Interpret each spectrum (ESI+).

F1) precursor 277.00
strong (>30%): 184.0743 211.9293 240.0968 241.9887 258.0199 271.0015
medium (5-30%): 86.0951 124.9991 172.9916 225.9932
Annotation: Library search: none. Formula: undetermined. RT 820 s.

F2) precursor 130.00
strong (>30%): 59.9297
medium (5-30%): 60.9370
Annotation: Reads as inorganic or metal-containing ion. This scan alone may not settle the call. Estimated probability 0.78. RT 836 s.

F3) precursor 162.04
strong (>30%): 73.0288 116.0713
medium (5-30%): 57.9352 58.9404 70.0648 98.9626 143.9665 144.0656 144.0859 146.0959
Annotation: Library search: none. Formula: undetermined. By mass alone: 73.0288 C3H5O2+. RT 819 s.

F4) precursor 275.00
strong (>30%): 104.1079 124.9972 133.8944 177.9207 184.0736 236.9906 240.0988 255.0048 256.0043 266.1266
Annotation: Reads as inorganic or metal-containing ion. This scan alone may not settle the call. Estimated probability 0.78. RT 849 s.

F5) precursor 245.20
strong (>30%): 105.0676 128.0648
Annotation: Reads as inorganic or metal-containing ion. This scan alone may not settle the call. Estimated probability 0.78. RT 836 s.

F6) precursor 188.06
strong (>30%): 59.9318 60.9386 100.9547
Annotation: Reads as inorganic or metal-containing ion. This scan alone may not settle the call. Estimated probability 0.78. RT 834 s.

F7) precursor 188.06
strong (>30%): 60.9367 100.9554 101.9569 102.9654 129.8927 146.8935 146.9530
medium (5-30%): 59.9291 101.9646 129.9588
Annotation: Reads as inorganic or metal-containing ion. Estimated probability 0.80. RT 824 s.

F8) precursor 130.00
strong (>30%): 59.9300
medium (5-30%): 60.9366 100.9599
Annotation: Reads as inorganic or metal-containing ion. This scan alone may not settle the call. Estimated probability 0.78. RT 838 s.

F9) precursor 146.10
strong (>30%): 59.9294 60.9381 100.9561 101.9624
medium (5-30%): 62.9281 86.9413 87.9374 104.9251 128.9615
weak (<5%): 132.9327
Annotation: Reads as inorganic or metal-containing ion. Estimated probability 0.80. RT 843 s.

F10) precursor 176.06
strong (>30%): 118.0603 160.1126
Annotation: Reads as inorganic or metal-containing ion. This scan alone may not settle the call. Estimated probability 0.78. RT 839 s.

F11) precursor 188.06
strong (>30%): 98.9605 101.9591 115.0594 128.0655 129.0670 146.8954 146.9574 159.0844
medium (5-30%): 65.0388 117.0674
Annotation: Reads as inorganic or metal-containing ion. This scan alone may not settle the call. Estimated probability 0.78. RT 853 s.

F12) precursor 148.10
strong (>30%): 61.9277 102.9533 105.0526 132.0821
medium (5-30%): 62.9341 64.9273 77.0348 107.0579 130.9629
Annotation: Reads as inorganic or metal-containing ion. This scan alone may not settle the call. Estimated probability 0.78. RT 876 s.

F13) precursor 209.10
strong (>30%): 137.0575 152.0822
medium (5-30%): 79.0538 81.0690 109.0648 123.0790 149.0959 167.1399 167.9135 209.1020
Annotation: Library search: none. Formula: undetermined. By mass alone: 149.0959 C10H13O+, 109.0648 C7H9O+, 79.0538 C6H7+. RT 875 s.

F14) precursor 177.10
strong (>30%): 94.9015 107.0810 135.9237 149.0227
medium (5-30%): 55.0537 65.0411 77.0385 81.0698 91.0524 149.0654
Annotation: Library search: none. Formula: undetermined. By mass alone: 81.0698 C6H9+, 55.0537 C4H7+. RT 872 s.

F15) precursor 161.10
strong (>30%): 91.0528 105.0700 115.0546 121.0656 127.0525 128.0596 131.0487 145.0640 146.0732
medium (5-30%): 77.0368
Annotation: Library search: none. Formula: undetermined. RT 853 s.

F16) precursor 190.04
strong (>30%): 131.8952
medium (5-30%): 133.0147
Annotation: Reads as inorganic or metal-containing ion. This scan alone may not settle the call. Estimated probability 0.78. RT 824 s.

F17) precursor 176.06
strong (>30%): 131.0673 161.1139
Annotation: Reads as inorganic or metal-containing ion. This scan alone may not settle the call. Estimated probability 0.78. RT 847 s.

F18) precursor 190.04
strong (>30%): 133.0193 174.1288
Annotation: Reads as inorganic or metal-containing ion. This scan alone may not settle the call. Estimated probability 0.78. RT 840 s.

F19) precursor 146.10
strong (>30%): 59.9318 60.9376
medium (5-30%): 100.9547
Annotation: Reads as inorganic or metal-containing ion. This scan alone may not settle the call. Estimated probability 0.78. RT 864 s.

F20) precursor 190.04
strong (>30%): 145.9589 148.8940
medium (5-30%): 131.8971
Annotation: Reads as inorganic or metal-containing ion. This scan alone may not settle the call. Estimated probability 0.78. RT 853 s.

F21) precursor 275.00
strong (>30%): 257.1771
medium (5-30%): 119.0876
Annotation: Reads as inorganic or metal-containing ion. This scan alone may not settle the call. Estimated probability 0.78. RT 839 s.

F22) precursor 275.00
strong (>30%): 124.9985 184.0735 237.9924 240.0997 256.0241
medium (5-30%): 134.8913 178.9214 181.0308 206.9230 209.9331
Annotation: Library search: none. Formula: undetermined. RT 821 s.

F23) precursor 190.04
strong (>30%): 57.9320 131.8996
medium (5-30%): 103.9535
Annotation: Reads as inorganic or metal-containing ion. This scan alone may not settle the call. Estimated probability 0.78. RT 842 s.

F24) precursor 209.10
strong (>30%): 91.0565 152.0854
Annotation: Reads as inorganic or metal-containing ion. This scan alone may not settle the call. Estimated probability 0.78. RT 839 s.

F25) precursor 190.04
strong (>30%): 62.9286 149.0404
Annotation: Reads as inorganic or metal-containing ion. This scan alone may not settle the call. Estimated probability 0.78. RT 822 s.

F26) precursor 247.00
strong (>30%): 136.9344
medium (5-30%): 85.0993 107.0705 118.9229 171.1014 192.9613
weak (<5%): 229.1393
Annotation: Reads as inorganic or metal-containing ion. Estimated probability 0.80. RT 860 s.

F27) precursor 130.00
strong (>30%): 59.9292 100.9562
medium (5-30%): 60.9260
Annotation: Reads as inorganic or metal-containing ion. This scan alone may not settle the call. Estimated probability 0.78. RT 864 s.

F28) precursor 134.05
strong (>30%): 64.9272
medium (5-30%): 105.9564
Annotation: Reads as inorganic or metal-containing ion. This scan alone may not settle the call. Estimated probability 0.78. RT 837 s.

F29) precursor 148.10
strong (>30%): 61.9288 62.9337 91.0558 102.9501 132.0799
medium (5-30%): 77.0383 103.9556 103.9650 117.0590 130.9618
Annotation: Reads as inorganic or metal-containing ion. Estimated probability 0.80. RT 853 s.

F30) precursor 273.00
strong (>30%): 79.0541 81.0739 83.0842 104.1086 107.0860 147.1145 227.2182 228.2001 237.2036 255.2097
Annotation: Reads as inorganic or metal-containing ion. This scan alone may not settle the call. Estimated probability 0.78. RT 842 s.

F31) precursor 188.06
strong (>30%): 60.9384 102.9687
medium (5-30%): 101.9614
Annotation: Reads as inorganic or metal-containing ion. This scan alone may not settle the call. Estimated probability 0.78. RT 832 s.

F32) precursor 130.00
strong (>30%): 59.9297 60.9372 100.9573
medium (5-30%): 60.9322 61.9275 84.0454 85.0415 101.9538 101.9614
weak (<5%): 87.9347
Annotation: Reads as inorganic or metal-containing ion. Estimated probability 0.80. RT 846 s.

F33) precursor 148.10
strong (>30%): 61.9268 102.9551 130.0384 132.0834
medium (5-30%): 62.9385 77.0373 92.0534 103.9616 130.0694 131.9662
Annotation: Reads as inorganic or metal-containing ion. This scan alone may not settle the call. Estimated probability 0.78. RT 819 s.

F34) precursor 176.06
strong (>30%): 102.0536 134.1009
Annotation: Reads as inorganic or metal-containing ion. This scan alone may not settle the call. Estimated probability 0.78. RT 829 s.

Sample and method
Species: Mus musculus
MS platform: ABI Sciex 5600 TripleTOF
Preparation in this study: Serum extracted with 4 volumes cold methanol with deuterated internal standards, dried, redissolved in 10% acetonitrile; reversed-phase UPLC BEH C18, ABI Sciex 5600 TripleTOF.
Genotype: Ahr heterozygous (Ahr+/-)
Material: serum
Treatment: none (chow diet)
Sample: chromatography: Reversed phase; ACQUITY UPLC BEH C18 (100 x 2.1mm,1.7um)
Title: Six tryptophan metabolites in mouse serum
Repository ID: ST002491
